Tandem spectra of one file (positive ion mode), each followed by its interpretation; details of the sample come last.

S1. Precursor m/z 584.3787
ABUNDANT (20-100%): m/z 301.1866 [C13H25N4O4+] 70.0654 [C4H8N+] 204.1348 [C8H18N3O3+] 147.1131 [C6H15N2O2+] 86.0966 [C5H12N+] 129.1022 [C6H13N2O+] 185.1656 [C10H21N2O+] 84.0810 [C5H10N+] 110.0713 [C5H8N3+] 213.1609 [C11H21N2O2+] 72.0810 [C4H10N+] 141.1029 [C7H13N2O+] 130.0866 [C6H12NO2+]
LESS ABUNDANT (5-20%): m/z 372.2251 [C16H30N5O5+] 136.0757 [C8H10NO+] 584.3752 [C27H50N7O7+ (precursor)] 315.2047 186.1239 [C8H16N3O2+] 127.0864 [C6H11N2O+] 98.0895 450.5472 173.0929 [C7H13N2O3+] 220.0197 [C5H6N3O7+] 302.1859 [C17H24N3O2+] 92.9021 109.1371 142.1707
LOW ABUNDANCE (0-5%): m/z 104.8813
-> Likely formula C27H49N7O7 ([M+H]+, ion C27H50N7O7+). Class: Polypeptides. (p = 0.73). RT 34 s.

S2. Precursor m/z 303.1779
ABUNDANT (20-100%): m/z 110.0714 [C5H8N3+ (loss of C6H15N3O4)] 86.0965 [C5H12N+] 175.1191 [C6H15N4O2+ (loss of C5H8N2O2)] 70.0655 [C4H8N+] 303.1761 [C11H23N6O4+ (precursor)] 72.0811 [C4H10N+] 84.0809 [C5H10N+]
LESS ABUNDANT (5-20%): m/z 129.1023 [C6H13N2O+ (loss of C5H10N4O3)] 158.0922 [C6H12N3O2+ (loss of C5H11N3O2)] 116.0707 [C5H10NO2+ (loss of C6H13N5O2)] 156.0769 [C6H10N3O2+ (loss of C5H13N3O2)] 147.1129 [C6H15N2O2+ (loss of C5H8N4O2)] 130.0863 [C6H12NO2+ (loss of C5H11N5O2)] 84.0445 [C4H6NO+] 157.1338 [C8H17N2O+ (loss of C3H6N4O3)] 215.1388 60.0561 74.0603 [C3H8NO+] 157.0974 [C7H13N2O2+ (loss of C4H10N4O2)] 143.1181 [C7H15N2O+ (loss of C4H8N4O3)] 112.0870 [C5H10N3+ (loss of C6H13N3O4)] 285.1338 102.0551 [C4H8NO2+] 115.0867 [C5H11N2O+ (loss of C6H12N4O3)] 120.0810 [C8H10N+ (loss of C3H13N5O4)] 60.0449 [C2H6NO+]
LOW ABUNDANCE (0-5%): m/z 185.0922 [C8H13N2O3+ (loss of C3H10N4O)] 215.1139 [C8H15N4O3+ (loss of C3H8N2O)] 173.0921 [C7H13N2O3+ (loss of C4H10N4O)] 56.0499 [C3H6N+] 101.0711 83.0606 129.0660 257.1392 286.1508 138.0664
-> Ion formula probably C11H23N6O4+. A better scan would help confirm this. (p = 0.75). RT 27 s.

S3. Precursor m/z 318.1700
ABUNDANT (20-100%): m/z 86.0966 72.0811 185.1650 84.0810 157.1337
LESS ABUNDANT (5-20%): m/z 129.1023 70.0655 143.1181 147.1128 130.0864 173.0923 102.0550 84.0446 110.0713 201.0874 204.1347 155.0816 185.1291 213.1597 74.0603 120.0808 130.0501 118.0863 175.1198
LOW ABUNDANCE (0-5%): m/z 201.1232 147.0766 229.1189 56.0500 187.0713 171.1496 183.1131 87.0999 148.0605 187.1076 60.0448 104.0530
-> By mass alone: 157.1337 C8H17N2O+, 155.0816 C7H11N2O2+, 147.1128 C6H15N2O2+, 143.1181 C7H15N2O+, 130.0864 C6H12NO2+, 130.0501 C5H8NO3+, 129.1023 C6H13N2O+, 120.0808 C8H10N+, 118.0863 C5H12NO2+, 110.0713 C5H8N3+, 102.0550 C4H8NO2+, 86.0966 C5H12N+, 84.0810 C5H10N+, 84.0446 C4H6NO+, 74.0603 C3H8NO+, 72.0811 C4H10N+, 70.0655 C4H8N+. Commonly read as 86.0966 (leucine or isoleucine immonium), 84.0810 (lysine or pipecolate immonium), though other structures fit. RT 27 s.

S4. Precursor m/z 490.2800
ABUNDANT (20-100%): m/z 86.0966 [C5H12N+] 490.2839 [C20H40N7O5S+ (precursor)] 175.1191 [C6H15N4O2+] 70.0655 [C4H8N+] 157.1337 [C8H17N2O+] 129.1024 [C6H13N2O+] 84.0810 [C5H10N+] 104.0529 [C4H10NS+] 72.0811 [C4H10N+] 147.1131 [C6H15N2O2+] 158.0928 [C6H12N3O2+] 84.0446 [C4H6NO+]
LESS ABUNDANT (5-20%): m/z 130.0865 [C6H12NO2+] 174.0695 [C6H12N3OS+] 101.0710 [C4H9N2O+] 74.0605 [C3H8NO+] 110.0714 [C5H8N3+] 231.0978 [C9H15N2O5+] 147.0771 [C5H11N2O3+] 289.1313 [C9H19N7O2S+•] 116.0707 [C5H10NO2+] 56.0501 [C3H6N+] 102.0549 [C4H8NO2+] 185.1287 [C9H17N2O2+] 145.0974 [C6H13N2O2+] 203.1024 [C8H15N2O4+] 60.0561 115.0868 [C5H11N2O+] 129.0660 [C5H9N2O2+] 112.0871 [C5H10N3+] 187.1447 [C9H19N2O2+] 187.0721 173.0924 [C7H13N2O3+] 159.0767 [C6H11N2O3+] 87.0999 201.1238 [C9H17N2O3+]
-> Ion formula probably C20H40N7O5S+. (p = 0.53). RT 31 s.

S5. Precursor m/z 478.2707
ABUNDANT (20-100%): m/z 173.1287 [C8H17N2O2+] 147.1129 [C6H15N2O2+] 129.1024 [C6H13N2O+] 104.0529 [C4H10NS+] 278.1533 [C11H24N3O3S+] 478.2719 [C20H40N5O6S+ (precursor)] 84.0810 [C5H10N+] 201.1236 [C9H17N2O3+] 86.0966 [C5H12N+] 130.0864 [C6H12NO2+] 110.0714 [C5H8N3+]
LESS ABUNDANT (5-20%): m/z 72.0810 [C4H10N+] 56.0500 [C3H6N+] 70.0655 [C4H8N+] 84.0445 [C4H6NO+] 60.0448 [C2H6NO+] 102.0555 [C4H8NO2+] 87.0553 [C3H7N2O+] 260.1435 128.1072 [C7H14NO+] 101.0709 [C4H9N2O+] 215.1397 [C10H19N2O3+] 74.0603 [C3H8NO+] 201.0872 [C8H13N2O4+] 187.1080 [C8H15N2O3+]
LOW ABUNDANCE (0-5%): m/z 167.0814 [C8H11N2O2+] 152.0571 [C5H6N5O+] 173.0920 [C7H13N2O3+] 136.0758 97.0284 87.1000 197.1291 156.0773 138.0555 101.1073 129.0661
-> Likely formula C20H39N5O6S ([M+H]+, ion C20H40N5O6S+). Class: Polypeptides. (p = 0.85). RT 30 s.
Possible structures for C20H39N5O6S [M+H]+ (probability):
  CCC(C)C(NC(=O)C(N)CO)C(=O)NC(CCSC)C(=O)NC(CCCCN)C(=O)O (in silico) (0.06)
  CSCCC(NC(=O)C(CC(C)C)NC(=O)C(N)CO)C(=O)NC(CCCCN)C(=O)O (in silico) (0.04)
  none of these (0.90)

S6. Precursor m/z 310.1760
ABUNDANT (20-100%): m/z 136.0758 [C8H10NO+ (loss of C7H14N2O3)] 213.1235 [C10H17N2O3+ (loss of C5H7NO)] 70.0655 [C4H8N+] 84.0809 [C5H10N+] 86.0965 [C5H12N+] 310.1759 [C15H24N3O4+ (precursor)] 129.1023 [C6H13N2O+ (loss of C9H11NO3)] 84.0445 [C4H6NO+] 130.0865 [C6H12NO2+ (loss of C9H12N2O2)] 72.0811 [C4H10N+] 147.1128 [C6H15N2O2+ (loss of C9H9NO2)] 116.0707 [C5H10NO2+ (loss of C10H14N2O2)] 126.0551 [C6H8NO2+ (loss of C9H16N2O2)]
LESS ABUNDANT (5-20%): m/z 98.0601 [C5H8NO+] 292.1299 88.0394 [C3H6NO2+] 74.0603 [C3H8NO+] 195.1129 [C10H15N2O2+ (loss of C5H9NO2)] 247.1078 [C13H15N2O3+ (loss of C2H9NO)] 182.0812 [C9H12NO3+ (loss of C6H12N2O)] 110.0715 [C5H8N3+] 102.0551 [C4H8NO2+] 83.0605 [C4H7N2+] 175.1194 60.0449 [C2H6NO+] 165.0549 [C9H9O3+ (loss of C6H15N3O)] 102.0914 [C5H12NO+] 187.1445 [C9H19N2O2+ (loss of C6H5NO2)] 101.0710 [C4H9N2O+] 167.1180 [C9H15N2O+ (loss of C6H9NO3)] 293.1132 130.0504 [C5H8NO3+ (loss of C10H16N2O)] 56.0500 [C3H6N+]
LOW ABUNDANCE (0-5%): m/z 173.1285 [C8H17N2O2+ (loss of C7H7NO2)] 158.0922 [C6H12N3O2+ (loss of C9H12O2)] 214.1268
-> Likely Pro-Pro-Pro, O=C(O)C1CCCN1C(=O)C1CCCN1C(=O)C1CCCN1 or a close isomer (C15H23N3O4, [M+H]+). Class: Polypeptides. (p = 0.71). RT 24 s.
Possible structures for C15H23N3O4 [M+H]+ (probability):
  Pro-Pro-Pro, O=C(O)C1CCCN1C(=O)C1CCCN1C(=O)C1CCCN1 (0.71)
  none of these (0.29)

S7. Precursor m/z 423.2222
ABUNDANT (20-100%): m/z 84.0809 [C5H10N+] 147.1129 [C6H15N2O2+] 129.1023 [C6H13N2O+] 130.0863 [C6H12NO2+] 136.0758 [C8H10NO+] 120.0809 [C8H10N+] 86.0966 [C5H12N+] 249.1598 [C14H21N2O2+ (loss of C6H10N2O4)] 110.0714 [C5H8N3+]
LESS ABUNDANT (5-20%): m/z 70.0654 [C4H8N+] 72.0812 [C4H10N+] 84.0446 [C4H6NO+] 423.2264 [C20H31N4O6+ (precursor)] 405.2147 [C20H29N4O5+ (loss of H2O)] 249.1233 [C13H17N2O3+ (loss of C7H14N2O3)] 102.0551 [C4H8NO2+] 231.1131 [C13H15N2O2+ (loss of C7H16N2O4)] 175.1192 [C6H15N4O2+] 120.0447 [C7H6NO+] 101.0711 [C4H9N2O+] 223.1557 [C11H19N4O+] 104.0530 260.1979 [C12H26N3O3+ (loss of C8H5NO3)] 101.1075 [C5H13N2+] 116.0708 [C5H10NO2+] 186.0918 [C12H12NO+] 258.1443 [C11H20N3O4+ (loss of C9H11NO2)] 294.1827 251.1498
LOW ABUNDANCE (0-5%): m/z 74.0604 [C3H8NO+] 112.0870 [C5H10N3+] 88.0393 121.0839 156.0768 56.0500 158.0930
-> Likely glutamylphenylalanyllysine, NCCCCC(NC(=O)C(Cc1ccccc1)NC(=O)C(N)CCC(=O)O)C(=O)O or a close isomer (C20H30N4O6, [M+H]+). Class: Polypeptides. (p = 0.70). RT 24 s.
Possible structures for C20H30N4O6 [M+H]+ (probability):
  glutamylphenylalanyllysine, NCCCCC(NC(=O)C(Cc1ccccc1)NC(=O)C(N)CCC(=O)O)C(=O)O (0.70)
  none of these (0.30)

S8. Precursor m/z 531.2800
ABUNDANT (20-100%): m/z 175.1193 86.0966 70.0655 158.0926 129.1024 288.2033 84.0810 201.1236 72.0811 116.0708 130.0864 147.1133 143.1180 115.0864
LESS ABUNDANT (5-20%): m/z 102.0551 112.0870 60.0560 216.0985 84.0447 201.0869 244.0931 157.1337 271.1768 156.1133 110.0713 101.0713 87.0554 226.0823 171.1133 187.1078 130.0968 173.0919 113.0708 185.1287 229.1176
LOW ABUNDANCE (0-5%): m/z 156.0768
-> By mass alone: 173.0919 C7H13N2O3+, 171.1133 C8H15N2O2+, 158.0926 C6H12N3O2+, 157.1337 C8H17N2O+, 156.1133 C7H14N3O+, 147.1133 C6H15N2O2+, 143.1180 C7H15N2O+, 130.0864 C6H12NO2+, 129.1024 C6H13N2O+, 116.0708 C5H10NO2+, 115.0864 C5H11N2O+, 113.0708 C5H9N2O+, 112.0870 C5H10N3+, 110.0713 C5H8N3+, 102.0551 C4H8NO2+, 101.0713 C4H9N2O+, 87.0554 C3H7N2O+, 86.0966 C5H12N+, 84.0810 C5H10N+, 84.0447 C4H6NO+, 72.0811 C4H10N+, 70.0655 C4H8N+. Commonly read as 86.0966 (leucine or isoleucine immonium), 84.0810 (lysine or pipecolate immonium), 84.0447 (glutamate or glutamine fragment), though other structures fit. RT 23 s.

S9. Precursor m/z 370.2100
ABUNDANT (20-100%): m/z 110.0714 [C5H8N3+] 70.0655 [C4H8N+] 84.0810 [C5H10N+] 86.0966 [C5H12N+]
LESS ABUNDANT (5-20%): m/z 60.0449 [C2H6NO+] 239.1144 [C10H15N4O3+ (loss of C6H13NO2)] 352.1980 [C16H26N5O4+ (loss of H2O)] 129.1024 [C6H13N2O+] 136.0759 [C8H10NO+] 156.0768 [C6H10N3O2+] 84.0447 [C4H6NO+] 102.0551 [C4H8NO2+] 72.0811 [C4H10N+] 147.0765 [C5H11N2O3+] 175.1188 [C6H15N4O2+ (loss of C10H13NO3)] 116.0707 [C5H10NO2+] 170.0578 370.2092 [C16H28N5O5+ (precursor)] 166.0616 [C7H8N3O2+] 74.0604 [C3H8NO+] 130.0861 [C6H12NO2+] 251.1504 [C12H19N4O2+ (loss of C4H9NO3)] 195.0891 223.1557 [C11H19N4O+ (loss of C5H9NO4)] 147.1129 [C6H15N2O2+] 166.0981 [C8H12N3O+] 129.0657 [C5H9N2O2+]
LOW ABUNDANCE (0-5%): m/z 197.1289 [C10H17N2O2+ (loss of C6H11N3O3)] 83.0605 [C4H7N2+] 112.0871 138.0665 101.0709 130.0500 90.0549 196.1447 195.1132
-> Likely formula C16H27N5O5 ([M+H]+, ion C16H28N5O5+). (p = 0.75). RT 25 s.

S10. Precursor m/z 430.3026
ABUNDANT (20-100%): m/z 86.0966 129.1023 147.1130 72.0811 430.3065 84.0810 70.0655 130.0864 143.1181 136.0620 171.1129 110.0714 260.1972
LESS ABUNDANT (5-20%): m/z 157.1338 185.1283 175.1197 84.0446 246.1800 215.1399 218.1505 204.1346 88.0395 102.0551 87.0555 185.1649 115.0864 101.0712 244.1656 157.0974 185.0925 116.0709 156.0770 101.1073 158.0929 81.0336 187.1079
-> By mass alone: 171.1129 C8H15N2O2+, 157.1338 C8H17N2O+, 157.0974 C7H13N2O2+, 156.0770 C6H10N3O2+, 147.1130 C6H15N2O2+, 143.1181 C7H15N2O+, 136.0620 C5H6N5+, 130.0864 C6H12NO2+, 129.1023 C6H13N2O+, 116.0709 C5H10NO2+, 115.0864 C5H11N2O+, 110.0714 C5H8N3+, 102.0551 C4H8NO2+, 101.1073 C5H13N2+, 101.0712 C4H9N2O+, 88.0395 C3H6NO2+, 87.0555 C3H7N2O+, 86.0966 C5H12N+, 84.0810 C5H10N+, 84.0446 C4H6NO+, 81.0336 C5H5O+, 72.0811 C4H10N+, 70.0655 C4H8N+. Commonly read as 136.0620 (protonated adenine), 110.0714 (histidine immonium), 86.0966 (leucine or isoleucine immonium), though other structures fit. Candidate ion formulas, none certain: C20H40N5O5+ (score 0.37, explains 97%). RT 26 s.

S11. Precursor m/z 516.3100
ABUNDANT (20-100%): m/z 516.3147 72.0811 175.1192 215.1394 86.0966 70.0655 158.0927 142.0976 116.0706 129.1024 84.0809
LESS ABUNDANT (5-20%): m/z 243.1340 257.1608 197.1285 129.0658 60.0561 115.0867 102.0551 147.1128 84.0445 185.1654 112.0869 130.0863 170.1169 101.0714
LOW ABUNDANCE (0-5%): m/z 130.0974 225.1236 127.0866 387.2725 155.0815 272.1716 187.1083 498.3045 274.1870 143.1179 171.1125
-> By mass alone: 158.0927 C6H12N3O2+, 155.0815 C7H11N2O2+, 147.1128 C6H15N2O2+, 143.1179 C7H15N2O+, 142.0976 C6H12N3O+, 130.0974 C5H12N3O+, 130.0863 C6H12NO2+, 129.1024 C6H13N2O+, 129.0658 C5H9N2O2+, 127.0866 C6H11N2O+, 116.0706 C5H10NO2+, 115.0867 C5H11N2O+, 112.0869 C5H10N3+, 102.0551 C4H8NO2+, 101.0714 C4H9N2O+, 86.0966 C5H12N+, 84.0809 C5H10N+, 84.0445 C4H6NO+, 72.0811 C4H10N+, 70.0655 C4H8N+. Commonly read as 86.0966 (leucine or isoleucine immonium), 84.0809 (lysine or pipecolate immonium), 70.0655 (proline immonium), though other structures fit. RT 27 s.

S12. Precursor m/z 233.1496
ABUNDANT (20-100%): m/z 74.0603 [C3H8NO+ (loss of C7H13NO3)] 132.1020 [C6H14NO2+ (loss of C4H7NO2)] 86.0966 [C5H12N+ (loss of C5H9NO4)] 187.1443 [C9H19N2O2+ (loss of CH2O2)]
LESS ABUNDANT (5-20%): m/z 56.0500 [C3H6N+ (loss of C7H15NO4)] 233.1496 [C10H21N2O4+ (precursor)] 101.0711 [C4H9N2O+ (loss of C6H12O3)]
LOW ABUNDANCE (0-5%): m/z 72.0812 [C4H10N+ (loss of C6H11NO4)] 70.0654 [C4H8N+ (loss of C6H13NO4)] 215.1394 [C10H19N2O3+ (loss of H2O)] 58.0656 84.0810 84.0446 120.0809 142.1229 169.1336 129.1023 143.1180 69.0703 175.1189 110.0715 134.0817 188.1478 116.0706 158.0925 156.0769 215.1148 100.0506 130.0863 115.0867 147.1131 57.0340 60.0561 75.0637
-> Likely formula C10H20N2O4 ([M+H]+, ion C10H21N2O4+). Class: Carboxylic acids and derivatives. (p = 0.98). RT 30 s.
Possible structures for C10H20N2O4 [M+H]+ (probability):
  Threonylleucine, CC(C)CC(NC(=O)C(N)C(C)O)C(=O)O (0.30)
  Thr-Ile, CCC(C)C(NC(=O)C(N)C(C)O)C(=O)O (0.10)
  none of these (0.60)

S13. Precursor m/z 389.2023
ABUNDANT (20-100%): m/z 86.0966 [C5H12N+] 148.0606 [C5H10NO4+] 129.1023 [C6H13N2O+] 215.1394 [C10H19N2O3+ (loss of C6H10N2O4)] 84.0809 [C5H10N+] 197.1288 [C10H17N2O2+ (loss of C6H12N2O5)] 102.0550 [C4H8NO2+] 147.1129 [C6H15N2O2+] 84.0446 [C4H6NO+] 72.0811 [C4H10N+] 196.1446 [C10H18N3O+ (loss of C6H11NO6)] 130.0865 [C6H12NO2+]
LESS ABUNDANT (5-20%): m/z 110.0713 [C5H8N3+] 130.0501 [C5H8NO3+] 243.1337 [C11H19N2O4+ (loss of C5H10N2O3)] 70.0655 [C4H8N+] 147.0764 [C5H11N2O3+] 371.1919 [C16H27N4O6+ (loss of H2O)] 83.0606 [C4H7N2+] 129.0661 [C5H9N2O2+] 242.1503 [C11H20N3O3+ (loss of C5H9NO4)] 175.1196 [C6H15N4O2+] 214.1550 [C10H20N3O2+ (loss of C6H9NO5)] 224.1395 [C11H18N3O2+ (loss of C5H11NO5)] 225.1238 [C11H17N2O3+ (loss of C5H12N2O4)] 101.0711 [C4H9N2O+] 259.0927 [C10H15N2O6+ (loss of C6H14N2O)] 258.1439 201.0874 [C8H13N2O4+ (loss of C8H16N2O3)] 157.1337 [C8H17N2O+] 241.0819 [C10H13N2O5+ (loss of C6H16N2O2)] 131.1181 [C6H15N2O+]
LOW ABUNDANCE (0-5%): m/z 141.0660 [C6H9N2O2+] 173.0922 [C7H13N2O3+] 116.0708 [C5H10NO2+] 143.1178
-> Likely formula C16H28N4O7 ([M+H]+, ion C16H29N4O7+). A better scan would help confirm this. (p = 0.93). RT 28 s.
Possible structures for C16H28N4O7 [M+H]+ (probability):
  Ile-Gln-Glu, CCC(C)C(N)C(=O)NC(CCC(N)=O)C(=O)NC(CCC(=O)O)C(=O)O (0.05)
  Leu-Gln-Glu, CC(C)CC(N)C(=O)NC(CCC(N)=O)C(=O)NC(CCC(=O)O)C(=O)O (0.04)
  Ile-Glu-Gln, CCC(C)C(N)C(=O)NC(CCC(=O)O)C(=O)NC(CCC(N)=O)C(=O)O (0.03)
  none of these (0.88)

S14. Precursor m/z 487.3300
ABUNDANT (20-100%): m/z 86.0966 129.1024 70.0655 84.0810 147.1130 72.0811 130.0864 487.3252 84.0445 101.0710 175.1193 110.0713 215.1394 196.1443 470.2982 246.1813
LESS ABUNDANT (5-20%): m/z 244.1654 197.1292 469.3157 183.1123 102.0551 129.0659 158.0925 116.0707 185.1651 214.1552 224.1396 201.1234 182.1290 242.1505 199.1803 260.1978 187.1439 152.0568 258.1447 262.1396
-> By mass alone: 158.0925 C6H12N3O2+, 147.1130 C6H15N2O2+, 130.0864 C6H12NO2+, 129.1024 C6H13N2O+, 129.0659 C5H9N2O2+, 116.0707 C5H10NO2+, 110.0713 C5H8N3+, 102.0551 C4H8NO2+, 101.0710 C4H9N2O+, 86.0966 C5H12N+, 84.0810 C5H10N+, 84.0445 C4H6NO+, 72.0811 C4H10N+, 70.0655 C4H8N+. Commonly read as 110.0713 (histidine immonium), 86.0966 (leucine or isoleucine immonium), 84.0810 (lysine or pipecolate immonium), though other structures fit. RT 28 s.

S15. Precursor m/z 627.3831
ABUNDANT (20-100%): m/z 244.1658 [C11H22N3O3+] 70.0655 [C4H8N+] 185.1651 [C10H21N2O+] 86.0965 [C5H12N+] 72.0811 [C4H10N+] 129.1024 [C6H13N2O+] 213.1600 [C11H21N2O2+] 147.1130 [C6H15N2O2+] 84.0809 [C5H10N+] 627.3843 [C28H51N8O8+ (precursor)] 226.1551 [C11H20N3O2+]
LESS ABUNDANT (5-20%): m/z 110.0715 [C5H8N3+] 136.0762 [C8H10NO+] 130.0862 [C6H12NO2+] 101.1076 [C5H13N2+] 398.2032 [C17H28N5O6+] 384.2281 127.0502 [C5H7N2O2+] 245.1689
LOW ABUNDANCE (0-5%): m/z 169.0973 [C8H13N2O2+] 195.0760 [C9H11N2O3+] 87.0555 [C3H7N2O+] 101.0707 [C4H9N2O+] 415.2275 [C12H31N8O8+] 270.1807 [C13H24N3O3+] 175.1191 [C6H15N4O2+] 296.1613 285.1564 341.1838 167.0814 169.1343 368.2002 141.1029 227.1613 274.8421 84.0444
-> Likely formula C28H50N8O8 ([M+H]+, ion C28H51N8O8+). (p = 0.80). RT 30 s.

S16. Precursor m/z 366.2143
ABUNDANT (20-100%): m/z 110.0714 [C5H8N3+] 86.0966 [C5H12N+] 156.0770 [C6H10N3O2+] 70.0655 [C4H8N+] 84.0809 [C5H10N+] 223.1557 [C11H19N4O+ (loss of C6H9NO3)] 251.1504 [C12H19N4O2+ (loss of C5H9NO2)] 72.0811 [C4H10N+] 129.1024 [C6H13N2O+] 84.0446 [C4H6NO+] 235.1195 [C11H15N4O2+ (loss of C6H13NO2)]
LESS ABUNDANT (5-20%): m/z 120.0807 [C8H10N+] 147.1129 [C6H15N2O2+] 130.0862 [C6H12NO2+] 102.0551 [C4H8NO2+] 253.1300 [C11H17N4O3+ (loss of C6H11NO)] 178.1339 [C10H16N3+ (loss of C7H12N2O4)] 74.0604 [C3H8NO+] 147.0770 [C5H11N2O3+] 175.1193 [C6H15N4O2+ (loss of C11H13NO2)] 136.0758 [C8H10NO+] 183.1495 [C10H19N2O+ (loss of C7H9N3O3)] 130.0501 [C5H8NO3+] 138.0663 [C6H8N3O+] 60.0449 [C2H6NO+] 116.0708 [C5H10NO2+] 296.1214 366.2121 [C17H28N5O4+ (precursor)] 229.1549 [C11H21N2O3+ (loss of C6H7N3O)] 101.0710 [C4H9N2O+] 211.1446 [C11H19N2O2+ (loss of C6H9N3O2)] 173.0926 [C7H13N2O3+ (loss of C10H15N3O)] 183.1132 [C9H15N2O2+ (loss of C8H13N3O2)] 88.0394 [C3H6NO2+]
LOW ABUNDANCE (0-5%): m/z 143.1181 [C7H15N2O+] 201.1231 [C9H17N2O3+ (loss of C8H11N3O)]
-> Tentatively CCC(C)C(N)C(=O)NC(Cc1cnc[nH]1)C(=O)N1CCCC1C(=O)O or a related isomer (C17H27N5O4, [M+H]+). (p = 0.51). RT 31 s.
Possible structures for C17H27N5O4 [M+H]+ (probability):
  CC(C)CC(N)C(=O)NC(Cc1cnc[nH]1)C(=O)N1CCCC1C(=O)O (0.08)
  CCC(C)C(N)C(=O)NC(Cc1cnc[nH]1)C(=O)N1CCCC1C(=O)O (0.06)
  none of these (0.86)

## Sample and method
Species: Mus musculus
Instrument: Q Exactive
Sample: material: caecum; extract: methanol-water (1:1); method: reverse phase C18, positive ESI, Q Exactive
Dataset: ABX 3D Mouse Plates 1-16
Keywords: 3DMouse
